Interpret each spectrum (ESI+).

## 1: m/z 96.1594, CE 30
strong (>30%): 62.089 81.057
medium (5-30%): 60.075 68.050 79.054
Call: Not annotated. Retention time: 438 s.

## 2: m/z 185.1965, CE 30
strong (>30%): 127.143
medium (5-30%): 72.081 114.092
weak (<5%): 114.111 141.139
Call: Not annotated. Retention time: 439 s.

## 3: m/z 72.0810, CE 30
strong (>30%): 55.055 [C4H7+ (loss of NH3)] 72.081 [C4H10N+ precursor]
medium (5-30%): 57.058
weak (<5%): 53.039 56.050
Call: Ion formula C4H10N+; adduct and structure open. Retention time: 439 s.

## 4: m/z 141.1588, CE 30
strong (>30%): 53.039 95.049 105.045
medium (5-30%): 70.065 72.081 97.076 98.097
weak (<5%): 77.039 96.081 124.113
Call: Unassigned. The spectrum may be mixed. Retention time: 439 s.

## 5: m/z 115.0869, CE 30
strong (>30%): 70.065 [C4H8N+ (loss of CH3NO)] 72.081 [C4H10N+ (loss of HNCO)]
medium (5-30%): 55.055 [C4H7+ (loss of CH4N2O)] 97.076 [C5H9N2+ (loss of H2O)] 98.097 115.087 [C5H11N2O+ precursor]
weak (<5%): 58.066
Call: C5H11N2O+; most likely C5H10N2O as [M+H]+. No structure assigned. The spectrum may be mixed. Retention time: 439 s.
Structure candidates, most likely first: 3-aminopiperidin-2-one, NC1CCCNC1=O as [M+H]+ 0.46; Ornithine, NCCCC(N)C(=O)O as [M+H-H2O]+ 0.18; none of these 0.36

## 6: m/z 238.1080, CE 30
strong (>30%): 238.108 [C12H16NO4+ precursor]
medium (5-30%): 152.071 [C8H10NO2+ (loss of C4H6O2)]
weak (<5%): 151.063 [C8H9NO2+•] 220.096 [C12H14NO3+ (loss of H2O)]
Call: C12H16NO4+; most likely C12H15NO4 as [M+H]+. No structure assigned. Retention time: 440 s.
Structure candidates for C12H15NO4 [M+H]+, most likely first: 4-[1,3-benzodioxol-5-yl(methyl)amino]butanoic acid, CN(CCCC(=O)O)c1ccc2c(c1)OCO2 0.12; 4-(2,3-dihydro-1,4-benzodioxin-6-ylamino)butanoic acid, O=C(O)CCCNc1ccc2c(c1)OCCO2 0.06; none of these 0.82

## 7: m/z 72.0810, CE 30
strong (>30%): 55.055 [C4H7+ (loss of NH3)] 72.081 [C4H10N+ precursor]
medium (5-30%): 57.058
weak (<5%): 56.050
Call: Ion formula C4H10N+; adduct and structure open. Retention time: 442 s.

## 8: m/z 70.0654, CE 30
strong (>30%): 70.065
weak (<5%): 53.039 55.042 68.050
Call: Ion formula C4H8N+; adduct and structure open. May be an in-source fragment. Retention time: 443 s.

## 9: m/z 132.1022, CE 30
strong (>30%): 86.097 [C5H12N+ (loss of CH2O2)]
medium (5-30%): 71.356
weak (<5%): 56.678 82.492 89.662
Call: C6H14NO2+; most likely C6H13NO2 as [M+H]+. No structure assigned. A better scan would help confirm this. Retention time: 444 s.
Structure candidates for C6H13NO2 [M+H]+, most likely first: Leucine, CC(C)CC(N)C(=O)O 0.26; Isoleucine, CCC(C)C(N)C(=O)O 0.06; Norleucine, CCCCC(N)C(=O)O 0.03; none of these 0.65

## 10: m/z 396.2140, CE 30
strong (>30%): 187.145 [C9H19N2O2+]
medium (5-30%): 86.097 [C5H12N+] 101.071 [C4H9N2O+] 136.076 [C8H10NO+] 143.118 [C7H15N2O+] 182.082 [C9H12NO3+] 215.140 [C10H19N2O3+ (loss of C9H11NO3)]
weak (<5%): 74.060 [C3H8NO+] 142.123 249.161 [C14H21N2O2+ (loss of C5H9NO4)]
Call: C19H30N3O6+; most likely C19H29N3O6 as [M+H]+. No structure assigned. Likely class: Polypeptides. Retention time: 444 s.
Structure candidates for C19H29N3O6 [M+H]+, most likely first: Thr-Leu-Tyr, CC(C)CC(NC(=O)C(N)C(C)O)C(=O)NC(Cc1ccc(O)cc1)C(=O)O 0.27; Thr-Ile-Tyr, CCC(C)C(NC(=O)C(N)C(C)O)C(=O)NC(Cc1ccc(O)cc1)C(=O)O 0.11; none of these 0.62

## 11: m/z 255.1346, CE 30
strong (>30%): 148.112 [C10H14N+ (loss of C2H5NO4)] 175.124 [C11H15N2+ (loss of CH4O4)]
medium (5-30%): 84.081 [C5H10N+ (loss of C7H9NO4)] 94.065 [C6H8N+ (loss of C6H11NO4)] 158.097 [C11H12N+ (loss of CH7NO4)] 176.107 [C11H14NO+ (loss of CH5NO3)] 219.113 [C12H15N2O2+ (loss of 2 H2O)] 237.124 [C12H17N2O3+ (loss of H2O)]
weak (<5%): 134.097 163.123
Call: Likely pyrraline, NC(CCCCn1c(C=O)ccc1CO)C(=O)O (C12H18N2O4, [M+H]+). Likely class: Carboxylic acids and derivatives. Retention time: 444 s.
Structure candidates for C12H18N2O4 [M+H]+, most likely first: pyrraline, NC(CCCCn1c(C=O)ccc1CO)C(=O)O 0.70; NC(CCCCc1cc(CO)[nH]c1C=O)C(=O)O 0.04; none of these 0.26

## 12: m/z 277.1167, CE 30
strong (>30%): 232.095 [C11H15NNaO3+ (loss of CH3NO)] 277.117 [C12H18N2NaO4+ precursor]
medium (5-30%): 259.106 [C12H16N2NaO3+ (loss of H2O)]
weak (<5%): 201.136 216.100 [C11H15NNaO2+ (loss of CH3NO2)]
Call: [M+Na]+ of C12H18N2O4; a weak lead is pyrraline, NC(CCCCn1c(C=O)ccc1CO)C(=O)O or something close to it. Retention time: 445 s.
Structure candidates for C12H18N2O4 [M+Na]+, most likely first: pyrraline, NC(CCCCn1c(C=O)ccc1CO)C(=O)O 0.22; Furosine, NC(CCCCNCC(=O)c1ccco1)C(=O)O 0.12; Pyridosine, Cc1cc(=O)c(O)cn1CCCCC(N)C(=O)O 0.07; none of these 0.59

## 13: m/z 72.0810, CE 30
strong (>30%): 55.055 [C4H7+ (loss of NH3)] 72.081 [C4H10N+ precursor]
medium (5-30%): 57.058
Call: Ion formula C4H10N+; adduct and structure open. Retention time: 446 s.

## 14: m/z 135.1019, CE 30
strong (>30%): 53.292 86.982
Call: Ion formula C6H15O3+; adduct and structure open. A better scan would help confirm this. Much of the strong signal is not assigned to this ion. Retention time: 447 s.

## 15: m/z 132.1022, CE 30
strong (>30%): 86.097 [C5H12N+ (loss of CH2O2)]
medium (5-30%): 91.857 94.093 97.770
Call: C6H14NO2+; most likely C6H13NO2 as [M+H]+. No structure assigned. Likely class: Carboxylic acids and derivatives. A better scan would help confirm this. Retention time: 447 s.
Structure candidates for C6H13NO2 [M+H]+, most likely first: Isoleucine, CCC(C)C(N)C(=O)O 0.25; Leucine, CC(C)CC(N)C(=O)O 0.07; none of these 0.68

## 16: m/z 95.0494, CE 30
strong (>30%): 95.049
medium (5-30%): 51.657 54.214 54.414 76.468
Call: Tentative composition C6H7O+. A better scan would help confirm this. Retention time: 448 s.

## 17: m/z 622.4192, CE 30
strong (>30%): 622.422 [C32H56N5O7+ precursor]
medium (5-30%): 175.120 [C6H15N4O2+]
weak (<5%): 67.930 112.087 [C5H10N3+] 128.067 158.093 [C6H12N3O2+] 337.255 424.218 523.289 604.409 [C32H54N5O6+ (loss of H2O)]
Call: [M+H]+ of C32H55N5O7; a weak lead is CC(CCC(=O)NCC(=O)NC(CCCN=C(N)N)C(=O)O)C1CCC2C3C(O)CC4CC(O)CCC4(C)C3CC(O)C12C or something close to it. Likely class: Steroids and steroid derivatives. Retention time: 448 s.
Structure candidates for C32H55N5O7 [M+H]+, most likely first: CC(CCC(=O)NCC(=O)NC(CCCN=C(N)N)C(=O)O)C1CCC2C3C(O)CC4CC(O)CCC4(C)C3CC(O)C12C 0.27; CC(CCC(=O)NCC(=O)NC(N)=NCCCC(N)C(=O)O)C1CCC2C3C(O)CC4CC(O)CCC4(C)C3CC(O)C12C 0.06; CC(CCC(=O)NCC(=O)O)C1CCC2C3C(O)CC4CC(O)CCC4(C)C3CC(NC(CCCNC(=N)N)C(=O)O)C12C (in silico) 0.04; none of these 0.63

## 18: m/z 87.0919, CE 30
strong (>30%): 70.065 [C4H8N+ (loss of NH3)]
medium (5-30%): 87.092 [C4H11N2+ precursor]
weak (<5%): 51.828 66.129
Call: C4H11N2+; most likely C4H10N2 as [M+H]+. No structure assigned. A better scan would help confirm this. Retention time: 448 s.
Structure candidates for C4H10N2 [M+H]+, most likely first: 2-methylcyclopropane-1,1-diamine, CC1CC1(N)N 0.11; 1-imino-2-methylpropan-2-amine, CC(C)(N)C=N 0.06; 3-iminobutan-2-amine, CC(=N)C(C)N 0.04; cyclopropylmethanediamine, NC(N)C1CC1 0.03; none of these 0.76

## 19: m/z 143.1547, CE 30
strong (>30%): 72.081 [C4H10N+ (loss of C4H9N)] 100.113 [C6H14N+ (loss of C2H5N)]
medium (5-30%): 53.039 [C4H5+ (loss of C4H14N2)] 67.302 126.792
Call: C8H19N2+; most likely C8H18N2 as [M+H]+. No structure assigned. Retention time: 448 s.

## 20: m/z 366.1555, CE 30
strong (>30%): 366.156 [C18H24NO7+ precursor]
medium (5-30%): 86.097 [C5H12N+] 157.134 204.103 [C12H14NO2+ (loss of C6H10O5)]
weak (<5%): 165.055 182.082 [C9H12NO3+ (loss of C9H12O4)] 185.129 187.100 188.108 [C12H14NO+ (loss of C6H10O6)]
Call: Tentative composition C18H24NO7+. Retention time: 449 s.

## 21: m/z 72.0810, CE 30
strong (>30%): 55.055 [C4H7+ (loss of NH3)] 72.081 [C4H10N+ precursor]
medium (5-30%): 57.058
Call: Ion formula C4H10N+; adduct and structure open. Retention time: 449 s.

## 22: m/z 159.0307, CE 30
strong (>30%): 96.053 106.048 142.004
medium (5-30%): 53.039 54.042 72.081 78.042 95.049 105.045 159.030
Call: Mass differences fit NH3 to 142.004. Low-mass fragments fit 95.049 C6H7O+, 53.039 C4H5+. Retention time: 450 s.

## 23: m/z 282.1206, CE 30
strong (>30%): 150.078 [C6H8N5+ (loss of C5H8O4)]
medium (5-30%): 282.121 [C11H16N5O4+ precursor]
Call: Tentative composition C11H16N5O4+. Retention time: 450 s.

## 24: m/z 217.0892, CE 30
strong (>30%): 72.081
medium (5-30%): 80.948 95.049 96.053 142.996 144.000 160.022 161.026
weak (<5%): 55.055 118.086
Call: Low-mass fragments fit 95.049 C6H7O+. The spectrum may be mixed. Retention time: 451 s.

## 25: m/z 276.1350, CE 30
strong (>30%): 188.071 [C11H10NO2+ (loss of C3H8N2O)] 205.098 [C11H13N2O2+ (loss of C3H5NO)]
medium (5-30%): 99.055 [C4H7N2O+ (loss of C10H11NO2)] 132.081 [C9H10N+ (loss of C5H8N2O3)] 146.061 [C9H8NO+ (loss of C5H10N2O2)] 159.092 [C10H11N2+ (loss of C4H7NO3)] 230.130 [C13H16N3O+ (loss of CH2O2)] 276.136 [C14H18N3O3+ precursor]
weak (<5%): 130.066 [C9H8N+ (loss of C5H10N2O3)] 187.087 [C11H11N2O+ (loss of C3H7NO2)]
Call: [M+H]+ of C14H17N3O3; probably Alanyl-tryptophan, CC(N)C(=O)NC(Cc1c[nH]c2ccccc12)C(=O)O or a near isomer. Likely class: Carboxylic acids and derivatives. Retention time: 452 s.
Structure candidates for C14H17N3O3 [M+H]+, most likely first: Alanyl-tryptophan, CC(N)C(=O)NC(Cc1c[nH]c2ccccc12)C(=O)O 0.74; none of these 0.26

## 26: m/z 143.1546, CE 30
strong (>30%): 100.112 [C6H14N+ (loss of C2H5N)]
medium (5-30%): 72.081 [C4H10N+ (loss of C4H9N)] 82.649 95.050 95.258 124.409
Call: Ion formula C8H19N2+; adduct and structure open. Retention time: 452 s.

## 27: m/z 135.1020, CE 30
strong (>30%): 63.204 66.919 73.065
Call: Ion formula C6H15O3+; adduct and structure open. A better scan would help confirm this. Much of the strong signal is not assigned to this ion. Retention time: 452 s.

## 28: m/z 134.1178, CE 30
strong (>30%): 72.081 [C4H10N+ (loss of C2H6O2)]
medium (5-30%): 54.790 84.570 92.862
Call: C6H16NO2+; most likely C6H15NO2 as [M+H]+. No structure assigned. Retention time: 452 s.

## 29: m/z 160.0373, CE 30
strong (>30%): 116.047 [C6H7NNa+ (loss of CO2)]
medium (5-30%): 53.039 [C4H5+ (loss of C3H2NNaO2)] 95.049 [C6H7O+ (loss of CNNaO)] 105.045 114.092 142.996 160.037 [C7H7NNaO2+ precursor]
weak (<5%): 114.099 143.078
Call: Likely phenylcarbamic acid, O=C(O)Nc1ccccc1 (C7H7NO2, [M+Na]+). Retention time: 453 s.
Structure candidates for C7H7NO2 [M+Na]+, most likely first: phenylcarbamic acid, O=C(O)Nc1ccccc1 0.72; none of these 0.28

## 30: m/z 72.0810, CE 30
strong (>30%): 55.055 [C4H7+ (loss of NH3)] 72.081 [C4H10N+ precursor]
medium (5-30%): 57.058
weak (<5%): 53.039 56.050
Call: Ion formula C4H10N+; adduct and structure open. Retention time: 453 s.

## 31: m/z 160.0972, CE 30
strong (>30%): 114.092 [C6H12NO+ (loss of CH2O2)] 116.047 160.097 [C7H14NO3+ precursor]
medium (5-30%): 95.049 [C6H7O+ (loss of CH7NO2)] 142.996
weak (<5%): 53.039 [C4H5+ (loss of C3H9NO3)] 105.045 143.078
Call: C7H14NO3+; most likely C7H13NO3 as [M+H]+. No structure assigned. The spectrum may be mixed. Retention time: 453 s.

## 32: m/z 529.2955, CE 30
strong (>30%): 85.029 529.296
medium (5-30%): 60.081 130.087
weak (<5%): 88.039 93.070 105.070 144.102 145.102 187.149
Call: Candidate ion formulas, none certain: C26H45N2O7S+, score 0.72. If C26H45N2O7S+: assigned ions: 187.149 C14H19+, 145.102 C11H13+, 144.102 C7H14NO2+, 130.087 C6H12NO2+, 105.070 C8H9+, 93.070 C7H9+, 88.039 C3H6NO2+, 85.029 C4H5O2+, 60.081 C3H10N+. Retention time: 453 s.

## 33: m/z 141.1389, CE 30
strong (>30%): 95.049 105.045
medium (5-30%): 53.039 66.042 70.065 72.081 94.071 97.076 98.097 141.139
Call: C8H17N2+; most likely C8H16N2 as [M+H]+. No structure assigned. Much of the strong signal is not assigned to this ion. The spectrum may be mixed. Retention time: 454 s.

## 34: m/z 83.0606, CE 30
strong (>30%): 83.061 [C4H7N2+ precursor]
weak (<5%): 55.055 56.050 [C3H6N+ (loss of HCN)]
Call: C4H7N2+; most likely C4H6N2 as [M+H]+. No structure assigned. Retention time: 454 s.
Structure candidates for C4H6N2 [M+H]+, most likely first: Fomepizole, Cc1cn[nH]c1 0.35; 4-methylimidazole, Cc1cnc[nH]1 0.05; N-methylpyrazole, Cn1cccn1 0.04; 5-methyl-1H-pyrazole, Cc1ccn[nH]1 0.03; 1-Methylimidazole, Cn1ccnc1 0.03; none of these 0.50

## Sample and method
Organism: Homo sapiens
MS platform: Thermo Q Exactive Plus Orbitrap
Study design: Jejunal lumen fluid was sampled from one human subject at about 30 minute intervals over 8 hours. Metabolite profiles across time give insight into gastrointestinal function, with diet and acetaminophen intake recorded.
Material: jejunum lumen supernatant
Method: HILIC, positive mode
Time: time point 10
Sample metadata: factor: Time point 10
Data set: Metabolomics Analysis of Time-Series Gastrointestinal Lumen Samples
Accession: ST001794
